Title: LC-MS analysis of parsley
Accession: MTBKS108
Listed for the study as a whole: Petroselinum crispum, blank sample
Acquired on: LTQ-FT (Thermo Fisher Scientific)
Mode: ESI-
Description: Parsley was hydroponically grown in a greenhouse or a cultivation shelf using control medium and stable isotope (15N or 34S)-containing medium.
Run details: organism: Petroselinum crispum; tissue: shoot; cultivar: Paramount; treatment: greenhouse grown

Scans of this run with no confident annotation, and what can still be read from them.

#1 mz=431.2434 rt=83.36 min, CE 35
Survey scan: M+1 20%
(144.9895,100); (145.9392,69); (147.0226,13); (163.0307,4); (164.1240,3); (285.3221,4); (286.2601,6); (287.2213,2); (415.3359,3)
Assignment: Best ion formula, uncertain: C25H35O6-. A better scan would help confirm this. Some main peaks are unassigned, so the spectrum may be mixed.

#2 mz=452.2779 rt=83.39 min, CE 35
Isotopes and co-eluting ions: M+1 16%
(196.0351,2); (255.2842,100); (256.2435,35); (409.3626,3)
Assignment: Best ion formula, uncertain: C21H43NO7P-. A better scan would help confirm this.

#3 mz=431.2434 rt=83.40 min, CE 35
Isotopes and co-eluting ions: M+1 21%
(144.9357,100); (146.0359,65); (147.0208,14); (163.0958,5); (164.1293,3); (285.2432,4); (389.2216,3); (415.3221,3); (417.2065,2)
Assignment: Best ion formula, uncertain: C25H35O6-. A better scan would help confirm this. Some main peaks are unassigned, so the spectrum may be mixed.

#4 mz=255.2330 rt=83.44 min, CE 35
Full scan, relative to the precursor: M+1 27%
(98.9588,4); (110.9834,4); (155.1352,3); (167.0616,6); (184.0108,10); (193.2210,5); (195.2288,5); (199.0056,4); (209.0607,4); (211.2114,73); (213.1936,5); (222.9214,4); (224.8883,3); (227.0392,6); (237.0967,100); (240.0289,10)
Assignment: Best ion formula, uncertain: C16H31O2-. Some main peaks are unassigned, so the spectrum may be mixed.

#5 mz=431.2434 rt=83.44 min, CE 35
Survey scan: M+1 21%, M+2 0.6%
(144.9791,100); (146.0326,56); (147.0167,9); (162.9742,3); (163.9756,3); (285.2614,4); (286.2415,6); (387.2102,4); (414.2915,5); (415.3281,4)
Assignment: Best ion formula, uncertain: C25H35O6-. A better scan would help confirm this.

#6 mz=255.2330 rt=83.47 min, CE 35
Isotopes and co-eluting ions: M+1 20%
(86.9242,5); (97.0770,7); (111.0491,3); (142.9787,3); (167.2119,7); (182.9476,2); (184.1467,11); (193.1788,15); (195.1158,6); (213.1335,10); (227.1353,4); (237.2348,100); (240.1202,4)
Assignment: Best ion formula, uncertain: C16H31O2-. Some main peaks are unassigned, so the spectrum may be mixed.

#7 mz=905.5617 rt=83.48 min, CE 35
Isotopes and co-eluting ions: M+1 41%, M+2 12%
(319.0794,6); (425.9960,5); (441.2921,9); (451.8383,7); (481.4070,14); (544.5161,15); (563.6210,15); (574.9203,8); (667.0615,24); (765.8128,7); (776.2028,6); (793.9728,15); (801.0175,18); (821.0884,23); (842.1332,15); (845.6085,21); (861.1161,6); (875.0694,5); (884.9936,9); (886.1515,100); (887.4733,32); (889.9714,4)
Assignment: Best ion formula, uncertain: C42H87N2O14P2-. This ion alone may not settle the call. Some main peaks are unassigned, so the spectrum may be mixed.

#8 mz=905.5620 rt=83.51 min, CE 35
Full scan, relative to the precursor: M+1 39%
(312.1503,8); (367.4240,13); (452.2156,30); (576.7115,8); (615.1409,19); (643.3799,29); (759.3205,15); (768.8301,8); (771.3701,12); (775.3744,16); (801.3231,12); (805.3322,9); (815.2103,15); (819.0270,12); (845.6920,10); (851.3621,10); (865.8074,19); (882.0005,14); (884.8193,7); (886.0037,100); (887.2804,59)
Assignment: Best ion formula, uncertain: C42H87N2O14P2-. This ion alone may not settle the call. Some main peaks are unassigned, so the spectrum may be mixed.

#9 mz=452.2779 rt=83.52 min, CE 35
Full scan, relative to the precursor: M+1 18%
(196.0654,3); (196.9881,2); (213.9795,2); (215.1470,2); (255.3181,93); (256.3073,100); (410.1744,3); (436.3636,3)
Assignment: Best ion formula, uncertain: C21H43NO7P-. A better scan would help confirm this. Some main peaks are unassigned, so the spectrum may be mixed.

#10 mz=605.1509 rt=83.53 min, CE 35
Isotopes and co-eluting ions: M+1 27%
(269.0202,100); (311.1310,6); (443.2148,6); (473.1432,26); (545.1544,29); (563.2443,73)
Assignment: Best ion formula, uncertain: C28H29O15-. A better scan would help confirm this. Some main peaks are unassigned, so the spectrum may be mixed.

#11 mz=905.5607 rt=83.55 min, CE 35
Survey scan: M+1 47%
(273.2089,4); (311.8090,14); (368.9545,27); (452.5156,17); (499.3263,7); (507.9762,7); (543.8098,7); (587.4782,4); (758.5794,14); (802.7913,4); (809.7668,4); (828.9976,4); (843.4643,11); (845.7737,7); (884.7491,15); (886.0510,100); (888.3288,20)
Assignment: Best ion formula, uncertain: C42H87N2O14P2-. This ion alone may not settle the call. Some main peaks are unassigned, so the spectrum may be mixed.

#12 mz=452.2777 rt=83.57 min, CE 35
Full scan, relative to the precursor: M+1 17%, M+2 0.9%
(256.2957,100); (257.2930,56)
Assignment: Best ion formula, uncertain: C21H43NO7P-. Some main peaks are unassigned, so the spectrum may be mixed.

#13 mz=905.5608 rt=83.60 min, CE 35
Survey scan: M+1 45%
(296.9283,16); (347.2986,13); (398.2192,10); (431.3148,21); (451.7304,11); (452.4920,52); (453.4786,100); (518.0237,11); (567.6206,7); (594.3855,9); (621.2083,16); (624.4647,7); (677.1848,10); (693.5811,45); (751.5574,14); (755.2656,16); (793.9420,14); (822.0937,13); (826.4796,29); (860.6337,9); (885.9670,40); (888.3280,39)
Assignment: Best ion formula, uncertain: C42H87N2O14P2-. This ion alone may not settle the call.

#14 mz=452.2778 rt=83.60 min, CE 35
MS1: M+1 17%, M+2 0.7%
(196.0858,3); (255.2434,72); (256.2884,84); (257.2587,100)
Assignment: Best ion formula, uncertain: C21H43NO7P-. A better scan would help confirm this.

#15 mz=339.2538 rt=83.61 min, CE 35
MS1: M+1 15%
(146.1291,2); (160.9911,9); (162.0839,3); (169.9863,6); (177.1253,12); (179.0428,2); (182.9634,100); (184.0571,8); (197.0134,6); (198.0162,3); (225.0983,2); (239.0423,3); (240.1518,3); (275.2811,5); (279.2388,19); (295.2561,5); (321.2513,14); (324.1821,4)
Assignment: Best ion formula, uncertain: C20H35O4-. A better scan would help confirm this. Some main peaks are unassigned, so the spectrum may be mixed.

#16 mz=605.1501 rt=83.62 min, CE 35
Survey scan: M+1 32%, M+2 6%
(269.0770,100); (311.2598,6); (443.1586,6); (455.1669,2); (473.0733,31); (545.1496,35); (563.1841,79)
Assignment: Ion formula C28H29O15-; adduct and structure open. A better scan would help confirm this. Some main peaks are unassigned, so the spectrum may be mixed.

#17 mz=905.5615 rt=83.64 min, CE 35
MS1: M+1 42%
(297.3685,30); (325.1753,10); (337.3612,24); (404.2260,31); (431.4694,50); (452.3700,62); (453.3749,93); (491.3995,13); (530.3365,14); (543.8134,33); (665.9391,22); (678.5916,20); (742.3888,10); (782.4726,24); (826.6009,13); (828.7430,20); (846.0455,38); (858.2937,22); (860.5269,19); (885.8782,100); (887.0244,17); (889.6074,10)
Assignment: Best ion formula, uncertain: C42H87N2O14P2-. This ion alone may not settle the call. Some main peaks are unassigned, so the spectrum may be mixed.

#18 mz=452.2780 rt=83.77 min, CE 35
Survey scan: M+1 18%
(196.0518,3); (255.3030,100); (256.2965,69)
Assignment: Best ion formula, uncertain: C21H43NO7P-. A better scan would help confirm this. Some main peaks are unassigned, so the spectrum may be mixed.

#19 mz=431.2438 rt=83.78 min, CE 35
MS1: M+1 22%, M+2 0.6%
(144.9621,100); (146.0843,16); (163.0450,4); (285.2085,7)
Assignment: Best ion formula, uncertain: C25H35O6-. Some main peaks are unassigned, so the spectrum may be mixed.

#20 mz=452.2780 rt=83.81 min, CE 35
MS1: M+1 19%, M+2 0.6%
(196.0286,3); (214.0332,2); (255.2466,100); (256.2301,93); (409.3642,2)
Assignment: Best ion formula, uncertain: C21H43NO7P-.

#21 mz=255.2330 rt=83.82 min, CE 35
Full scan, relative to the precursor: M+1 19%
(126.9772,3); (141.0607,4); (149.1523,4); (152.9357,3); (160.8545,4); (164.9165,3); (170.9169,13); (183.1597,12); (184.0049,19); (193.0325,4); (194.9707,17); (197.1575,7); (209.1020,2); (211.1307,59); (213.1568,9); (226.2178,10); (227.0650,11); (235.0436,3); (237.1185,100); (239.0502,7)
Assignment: Best ion formula, uncertain: C16H31O2-. Some main peaks are unassigned, so the spectrum may be mixed.

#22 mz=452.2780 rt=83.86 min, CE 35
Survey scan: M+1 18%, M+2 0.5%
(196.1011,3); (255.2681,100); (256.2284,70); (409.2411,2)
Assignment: Best ion formula, uncertain: C21H43NO7P-. A better scan would help confirm this.
